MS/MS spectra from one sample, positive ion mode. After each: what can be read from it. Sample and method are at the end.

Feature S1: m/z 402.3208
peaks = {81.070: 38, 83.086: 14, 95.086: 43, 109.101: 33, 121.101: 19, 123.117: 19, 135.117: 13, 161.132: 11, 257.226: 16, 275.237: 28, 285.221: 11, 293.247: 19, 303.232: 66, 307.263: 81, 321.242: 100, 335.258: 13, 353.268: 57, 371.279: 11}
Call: Likely formula C22H40O5 ([M+NH4]+, ion C22H44NO5+). Retention time: 10.5 min.
Fragment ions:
- 81.070 C6H9+
- 83.086 C6H11+
- 95.086 C7H11+
- 109.101 C8H13+
- 121.101 C9H13+
- 123.117 C9H15+
- 135.117 C10H15+
- 161.132 C12H17+
- 257.226 C19H29+ loss of C3H15NO5
- 275.237 C19H31O+ loss of C3H13NO4
- 303.232 C20H31O2+ loss of C2H13NO3
- 335.258 C21H35O3+ loss of CH9NO2

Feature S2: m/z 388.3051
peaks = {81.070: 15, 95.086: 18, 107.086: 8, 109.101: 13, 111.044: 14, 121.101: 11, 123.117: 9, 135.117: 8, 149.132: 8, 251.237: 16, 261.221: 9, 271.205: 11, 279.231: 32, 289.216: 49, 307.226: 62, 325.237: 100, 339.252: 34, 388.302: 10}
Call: Likely formula C21H38O5 ([M+NH4]+, ion C21H42NO5+). Retention time: 10.6 min.

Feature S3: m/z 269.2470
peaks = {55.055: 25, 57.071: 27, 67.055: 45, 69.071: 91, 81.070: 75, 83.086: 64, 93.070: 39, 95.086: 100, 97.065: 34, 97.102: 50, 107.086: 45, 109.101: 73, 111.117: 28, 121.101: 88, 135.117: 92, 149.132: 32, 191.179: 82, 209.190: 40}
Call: Likely formula C17H32O2 ([M+H]+, ion C17H33O2+). Retention time: 10.6 min.
Fragment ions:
- 55.055 C4H7+
- 57.071 C4H9+
- 67.055 C5H7+
- 69.071 C5H9+
- 81.070 C6H9+ loss of C11H24O2
- 83.086 C6H11+ loss of C11H22O2
- 93.070 C7H9+ loss of C10H24O2
- 95.086 C7H11+ loss of C10H22O2
- 97.065 C6H9O+ loss of C11H24O
- 97.102 C7H13+ loss of C10H20O2
- 107.086 C8H11+ loss of C9H22O2
- 109.101 C8H13+ loss of C9H20O2
- 111.117 C8H15+ loss of C9H18O2
- 121.101 C9H13+ loss of C8H20O2
- 135.117 C10H15+ loss of C7H18O2
- 191.179 C14H23+ loss of C3H10O2
- 209.190 C14H25O+ loss of C3H8O

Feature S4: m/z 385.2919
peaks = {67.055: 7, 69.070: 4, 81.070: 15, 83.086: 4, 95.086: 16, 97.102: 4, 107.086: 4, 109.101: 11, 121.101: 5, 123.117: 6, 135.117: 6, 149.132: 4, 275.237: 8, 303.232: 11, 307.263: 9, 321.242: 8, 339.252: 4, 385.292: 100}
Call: Likely formula C20H42O5 ([M+Na]+, ion C20H42NaO5+). Another ion of the same compound would help confirm this. Retention time: 10.6 min.
Fragment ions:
- 67.055 C5H7+
- 69.070 C5H9+
- 81.070 C6H9+
- 83.086 C6H11+
- 95.086 C7H11+
- 97.102 C7H13+
- 107.086 C8H11+
- 109.101 C8H13+
- 121.101 C9H13+
- 123.117 C9H15+
- 135.117 C10H15+
- 149.132 C11H17+
- 275.237 C19H31O+ loss of CH11NaO4
- 339.252 C18H36NaO4+ loss of C2H6O
- 385.292 C20H42NaO5+ precursor

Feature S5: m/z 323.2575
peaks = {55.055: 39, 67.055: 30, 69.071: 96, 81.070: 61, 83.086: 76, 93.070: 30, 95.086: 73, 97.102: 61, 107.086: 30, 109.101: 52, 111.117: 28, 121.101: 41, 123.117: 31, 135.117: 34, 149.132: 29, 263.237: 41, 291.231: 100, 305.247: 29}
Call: Composition C20H35O3+; not identified further. Retention time: 10.6 min.
Fragment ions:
- 55.055 C4H7+
- 67.055 C5H7+
- 69.071 C5H9+
- 81.070 C6H9+
- 83.086 C6H11+
- 93.070 C7H9+
- 95.086 C7H11+
- 97.102 C7H13+
- 107.086 C8H11+
- 109.101 C8H13+
- 111.117 C8H15+
- 121.101 C9H13+
- 123.117 C9H15+
- 135.117 C10H15+ loss of C10H20O3
- 149.132 C11H17+ loss of C9H18O3
- 263.237 C18H31O+ loss of C2H4O2

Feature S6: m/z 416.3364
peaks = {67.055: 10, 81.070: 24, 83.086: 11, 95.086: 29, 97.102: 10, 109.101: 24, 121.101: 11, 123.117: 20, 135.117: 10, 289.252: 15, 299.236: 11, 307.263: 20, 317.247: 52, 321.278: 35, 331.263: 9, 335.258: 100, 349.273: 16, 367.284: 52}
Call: Likely formula C23H42O5 ([M+NH4]+, ion C23H46NO5+). Retention time: 10.7 min.

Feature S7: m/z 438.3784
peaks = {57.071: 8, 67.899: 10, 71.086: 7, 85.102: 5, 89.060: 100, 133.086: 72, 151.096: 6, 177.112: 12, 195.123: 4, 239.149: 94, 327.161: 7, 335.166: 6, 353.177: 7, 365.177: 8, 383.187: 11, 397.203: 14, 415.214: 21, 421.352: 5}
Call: Likely formula C23H48O6 ([M+NH4]+, ion C23H52NO6+). Retention time: 10.7 min.
Fragment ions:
- 57.071 C4H9+
- 71.086 C5H11+
- 85.102 C6H13+
- 151.096 C6H15O4+
- 195.123 C8H19O5+
- 239.149 C10H23O6+ loss of C13H29N
Structure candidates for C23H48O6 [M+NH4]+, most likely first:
- 20% 2-[2-[2-[2-(2-tridecoxyethoxy)ethoxy]ethoxy]ethoxy]ethanol, CCCCCCCCCCCCCOCCOCCOCCOCCOCCO
- 11% CCCCCCCCCCCC(C)OCCOCCOCCOCCOCCO (in silico)
- 69% something else

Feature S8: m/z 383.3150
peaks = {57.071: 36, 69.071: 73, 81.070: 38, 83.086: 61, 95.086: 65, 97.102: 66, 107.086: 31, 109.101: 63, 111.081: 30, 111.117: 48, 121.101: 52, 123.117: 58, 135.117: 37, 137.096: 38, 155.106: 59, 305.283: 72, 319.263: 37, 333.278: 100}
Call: Likely formula C23H42O4 ([M+H]+, ion C23H43O4+). Retention time: 10.8 min.
Fragment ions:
- 57.071 C4H9+
- 69.071 C5H9+
- 81.070 C6H9+
- 83.086 C6H11+
- 95.086 C7H11+
- 97.102 C7H13+
- 107.086 C8H11+
- 109.101 C8H13+
- 111.081 C7H11O+
- 111.117 C8H15+
- 121.101 C9H13+
- 123.117 C9H15+
- 135.117 C10H15+
- 137.096 C9H13O+
- 155.106 C9H15O2+

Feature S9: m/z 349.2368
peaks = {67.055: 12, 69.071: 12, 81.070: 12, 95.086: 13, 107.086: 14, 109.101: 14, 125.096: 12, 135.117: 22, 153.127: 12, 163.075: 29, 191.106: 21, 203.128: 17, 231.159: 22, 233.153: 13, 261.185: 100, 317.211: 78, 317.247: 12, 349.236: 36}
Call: Likely formula C21H32O4 ([M+H]+, ion C21H33O4+). Retention time: 10.8 min.
Fragment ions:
- 67.055 C5H7+
- 69.071 C5H9+
- 81.070 C6H9+
- 95.086 C7H11+
- 107.086 C8H11+
- 109.101 C8H13+
- 125.096 C8H13O+
- 135.117 C10H15+
- 153.127 C10H17O+ loss of C11H16O3
- 163.075 C10H11O2+ loss of C11H22O2
- 191.106 C12H15O2+ loss of C9H18O2
- 203.128 C10H19O4+ loss of C11H14
- 231.159 C12H23O4+ loss of C9H10
- 233.153 C15H21O2+ loss of C6H12O2
- 261.185 C17H25O2+ loss of C4H8O2
- 349.236 C21H33O4+ precursor

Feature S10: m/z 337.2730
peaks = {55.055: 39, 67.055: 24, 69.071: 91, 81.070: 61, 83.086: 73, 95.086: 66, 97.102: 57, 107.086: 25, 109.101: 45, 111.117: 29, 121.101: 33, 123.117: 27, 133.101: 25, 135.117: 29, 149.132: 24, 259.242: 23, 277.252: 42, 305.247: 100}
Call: Composition C21H37O3+; not identified further. Retention time: 10.8 min.
Fragment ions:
- 55.055 C4H7+
- 67.055 C5H7+
- 69.071 C5H9+
- 81.070 C6H9+
- 83.086 C6H11+
- 95.086 C7H11+
- 97.102 C7H13+
- 107.086 C8H11+
- 109.101 C8H13+
- 111.117 C8H15+
- 121.101 C9H13+
- 123.117 C9H15+
- 133.101 C10H13+
- 135.117 C10H15+
- 149.132 C11H17+ loss of C10H20O3

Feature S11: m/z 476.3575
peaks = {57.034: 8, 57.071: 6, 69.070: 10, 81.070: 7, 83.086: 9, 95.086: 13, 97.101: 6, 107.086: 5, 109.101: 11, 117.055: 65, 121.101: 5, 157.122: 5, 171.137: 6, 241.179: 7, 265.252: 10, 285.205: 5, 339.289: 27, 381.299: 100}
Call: Likely formula C25H46O7 ([M+NH4]+, ion C25H50NO7+). Retention time: 10.9 min.

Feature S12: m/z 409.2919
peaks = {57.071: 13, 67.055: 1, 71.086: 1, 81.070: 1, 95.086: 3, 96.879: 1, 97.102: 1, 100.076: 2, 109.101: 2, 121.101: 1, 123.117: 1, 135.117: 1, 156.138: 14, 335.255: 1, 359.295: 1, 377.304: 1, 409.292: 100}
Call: Composition C22H42NaO5+; not identified further. Another ion of the same compound would help confirm this. Retention time: 10.9 min.

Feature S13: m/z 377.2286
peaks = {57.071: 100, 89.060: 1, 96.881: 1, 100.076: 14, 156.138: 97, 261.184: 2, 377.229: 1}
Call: Low-mass fragments fit 156.138 C9H18NO+, 100.076 C5H10NO+. No formula scored well. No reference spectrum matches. Retention time: 10.9 min.

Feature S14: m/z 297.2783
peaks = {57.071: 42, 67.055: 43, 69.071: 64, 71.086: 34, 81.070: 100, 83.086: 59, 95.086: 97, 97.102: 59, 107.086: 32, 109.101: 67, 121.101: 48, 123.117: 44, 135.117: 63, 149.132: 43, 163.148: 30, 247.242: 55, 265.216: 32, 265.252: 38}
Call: Likely formula C19H36O2 ([M+H]+, ion C19H37O2+). Retention time: 10.9 min.
Fragment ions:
- 57.071 C4H9+
- 67.055 C5H7+
- 69.071 C5H9+
- 71.086 C5H11+
- 81.070 C6H9+
- 83.086 C6H11+
- 95.086 C7H11+
- 97.102 C7H13+
- 107.086 C8H11+ loss of C11H26O2
- 109.101 C8H13+ loss of C11H24O2
- 121.101 C9H13+ loss of C10H24O2
- 123.117 C9H15+ loss of C10H22O2
- 135.117 C10H15+ loss of C9H22O2
- 149.132 C11H17+ loss of C8H20O2
- 163.148 C12H19+ loss of C7H18O2
- 247.242 C18H31+ loss of CH6O2
- 265.252 C18H33O+ loss of CH4O

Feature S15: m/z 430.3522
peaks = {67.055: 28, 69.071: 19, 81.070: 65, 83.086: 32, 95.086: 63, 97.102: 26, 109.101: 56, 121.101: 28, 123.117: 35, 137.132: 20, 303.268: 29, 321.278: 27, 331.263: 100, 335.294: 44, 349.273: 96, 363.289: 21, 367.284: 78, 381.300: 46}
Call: Likely formula C24H44O5 ([M+NH4]+, ion C24H48NO5+). Retention time: 11.0 min.
Fragment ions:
- 67.055 C5H7+
- 69.071 C5H9+
- 81.070 C6H9+
- 83.086 C6H11+
- 95.086 C7H11+
- 97.102 C7H13+
- 109.101 C8H13+
- 121.101 C9H13+
- 123.117 C9H15+
- 137.132 C10H17+
- 303.268 C21H35O+ loss of C3H13NO4
- 349.273 C22H37O3+ loss of C2H11NO2
- 363.289 C23H39O3+ loss of CH9NO2
- 381.300 C23H41O4+ loss of CH7NO

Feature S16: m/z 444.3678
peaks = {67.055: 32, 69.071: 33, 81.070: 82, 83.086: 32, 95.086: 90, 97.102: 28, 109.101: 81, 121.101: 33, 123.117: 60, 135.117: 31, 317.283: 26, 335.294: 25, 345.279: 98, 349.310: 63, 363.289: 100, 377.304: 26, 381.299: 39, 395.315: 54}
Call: Likely formula C25H46O5 ([M+NH4]+, ion C25H50NO5+). Retention time: 11.1 min.
Fragment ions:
- 67.055 C5H7+
- 69.071 C5H9+
- 81.070 C6H9+
- 83.086 C6H11+
- 95.086 C7H11+
- 97.102 C7H13+
- 109.101 C8H13+
- 121.101 C9H13+
- 123.117 C9H15+
- 135.117 C10H15+
- 345.279 C23H37O2+ loss of C2H13NO3
- 349.310 C23H41O2+ loss of C2H9NO3

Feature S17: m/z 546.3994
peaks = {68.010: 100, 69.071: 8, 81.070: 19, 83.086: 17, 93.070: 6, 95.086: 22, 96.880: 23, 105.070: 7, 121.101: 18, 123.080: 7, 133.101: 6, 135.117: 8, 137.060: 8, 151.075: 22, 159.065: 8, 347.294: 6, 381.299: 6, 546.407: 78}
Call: Low-mass fragments fit 135.117 C10H15+, 133.101 C10H13+, 123.080 C8H11O+, 121.101 C9H13+, 105.070 C8H9+, 95.086 C7H11+, 93.070 C7H9+, 83.086 C6H11+, 81.070 C6H9+. No formula scored well. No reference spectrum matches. Retention time: 11.1 min.

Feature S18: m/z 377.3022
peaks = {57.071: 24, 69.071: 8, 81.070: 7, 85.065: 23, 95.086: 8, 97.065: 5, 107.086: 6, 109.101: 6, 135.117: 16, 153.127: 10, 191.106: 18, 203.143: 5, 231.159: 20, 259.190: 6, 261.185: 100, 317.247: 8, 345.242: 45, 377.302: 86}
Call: Composition C22H42NaO3+; not identified further. Another ion of the same compound would help confirm this. Retention time: 11.2 min.

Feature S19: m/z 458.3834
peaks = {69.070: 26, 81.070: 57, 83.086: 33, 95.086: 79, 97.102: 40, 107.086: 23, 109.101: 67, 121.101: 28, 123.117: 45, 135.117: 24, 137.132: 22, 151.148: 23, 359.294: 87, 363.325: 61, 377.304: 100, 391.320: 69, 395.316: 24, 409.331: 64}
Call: Likely formula C26H48O5 ([M+NH4]+, ion C26H52NO5+). Retention time: 11.2 min.
Fragment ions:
- 69.070 C5H9+
- 81.070 C6H9+
- 83.086 C6H11+
- 95.086 C7H11+
- 97.102 C7H13+
- 107.086 C8H11+
- 109.101 C8H13+
- 121.101 C9H13+
- 123.117 C9H15+
- 135.117 C10H15+
- 137.132 C10H17+
- 151.148 C11H19+
- 395.316 C24H43O4+ loss of C2H9NO
- 409.331 C25H45O4+ loss of CH7NO

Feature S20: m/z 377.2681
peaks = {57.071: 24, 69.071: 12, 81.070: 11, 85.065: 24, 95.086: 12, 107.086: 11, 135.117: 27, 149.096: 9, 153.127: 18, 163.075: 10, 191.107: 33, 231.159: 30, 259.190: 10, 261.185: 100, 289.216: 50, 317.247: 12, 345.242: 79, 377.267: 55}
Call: Losses from the precursor: CH4O to 345.242, C2H4O2 to 317.247. Low-mass fragments fit 153.127 C10H17O+, 149.096 C10H13O+, 135.117 C10H15+, 107.086 C8H11+, 95.086 C7H11+, 85.065 C5H9O+, 81.070 C6H9+. No formula scored well. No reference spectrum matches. Retention time: 11.2 min.

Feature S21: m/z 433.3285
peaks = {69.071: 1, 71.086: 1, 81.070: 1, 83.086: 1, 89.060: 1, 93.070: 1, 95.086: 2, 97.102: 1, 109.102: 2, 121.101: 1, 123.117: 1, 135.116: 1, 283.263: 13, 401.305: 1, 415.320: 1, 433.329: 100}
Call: Likely formula C25H46O4 ([M+Na]+, ion C25H46NaO4+). Another ion of the same compound would help confirm this. Retention time: 11.3 min.
Fragment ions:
- 69.071 C5H9+
- 71.086 C5H11+
- 81.070 C6H9+
- 83.086 C6H11+
- 95.086 C7H11+
- 97.102 C7H13+
- 109.102 C8H13+
- 121.101 C9H13+
- 123.117 C9H15+
- 135.116 C10H15+
- 283.263 C18H35O2+ loss of C7H11NaO2
- 415.320 C25H44NaO3+ loss of H2O
- 433.329 C25H46NaO4+ precursor

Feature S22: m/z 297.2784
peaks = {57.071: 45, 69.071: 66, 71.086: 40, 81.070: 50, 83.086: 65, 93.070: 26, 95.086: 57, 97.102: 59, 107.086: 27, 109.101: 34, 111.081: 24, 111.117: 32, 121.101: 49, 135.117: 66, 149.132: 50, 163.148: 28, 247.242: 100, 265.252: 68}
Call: Tentatively the lipid FA 18:1 methyl ester (C19H36O2, [M+H]+). Retention time: 11.3 min.
Fragment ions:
- 57.071 C4H9+
- 69.071 C5H9+
- 71.086 C5H11+
- 81.070 C6H9+
- 83.086 C6H11+
- 93.070 C7H9+
- 95.086 C7H11+
- 97.102 C7H13+
- 107.086 C8H11+ loss of C11H26O2
- 109.101 C8H13+ loss of C11H24O2
- 111.081 C7H11O+ loss of C12H26O
- 111.117 C8H15+ loss of C11H22O2
- 121.101 C9H13+ loss of C10H24O2
- 135.117 C10H15+ loss of C9H22O2
- 149.132 C11H17+ loss of C8H20O2
- 163.148 C12H19+ loss of C7H18O2
- 247.242 C18H31+ loss of CH6O2
- 265.252 C18H33O+ loss of CH4O

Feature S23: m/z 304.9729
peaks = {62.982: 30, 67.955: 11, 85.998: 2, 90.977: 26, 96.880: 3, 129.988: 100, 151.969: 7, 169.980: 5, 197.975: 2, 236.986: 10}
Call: Likely inorganic or metal-containing ion. Retention time: 11.5 min.

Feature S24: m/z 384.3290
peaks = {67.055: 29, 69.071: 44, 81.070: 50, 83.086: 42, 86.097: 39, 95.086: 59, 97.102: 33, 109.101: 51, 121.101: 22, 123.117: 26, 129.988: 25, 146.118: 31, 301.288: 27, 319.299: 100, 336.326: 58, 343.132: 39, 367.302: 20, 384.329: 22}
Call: Likely formula C23H45NOS ([M+H]+, ion C23H46NOS+). A better scan would help confirm this. Retention time: 11.6 min.
Fragment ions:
- 67.055 C5H7+
- 69.071 C5H9+
- 81.070 C6H9+
- 83.086 C6H11+
- 86.097 C5H12N+
- 95.086 C7H11+
- 97.102 C7H13+
- 109.101 C8H13+
- 121.101 C9H13+
- 123.117 C9H15+
- 319.299 C22H39O+ loss of CH7NS
- 384.329 C23H46NOS+ precursor

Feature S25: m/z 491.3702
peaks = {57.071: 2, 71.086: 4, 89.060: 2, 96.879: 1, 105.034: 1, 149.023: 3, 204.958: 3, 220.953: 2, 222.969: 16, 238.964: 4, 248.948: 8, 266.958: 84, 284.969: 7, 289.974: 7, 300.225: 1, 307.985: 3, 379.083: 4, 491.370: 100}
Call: Tentative composition C28H52NaO5+. Another ion of the same compound would help confirm this. Retention time: 11.6 min.

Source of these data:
Source given for the study: environmental samples
Study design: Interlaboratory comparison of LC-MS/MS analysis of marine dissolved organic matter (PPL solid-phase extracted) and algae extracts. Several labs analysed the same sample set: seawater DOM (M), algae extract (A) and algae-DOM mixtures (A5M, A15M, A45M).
Material: algae extract 5% in marine DOM
Extract: PPL solid-phase extraction
Method: laboratory 9
Data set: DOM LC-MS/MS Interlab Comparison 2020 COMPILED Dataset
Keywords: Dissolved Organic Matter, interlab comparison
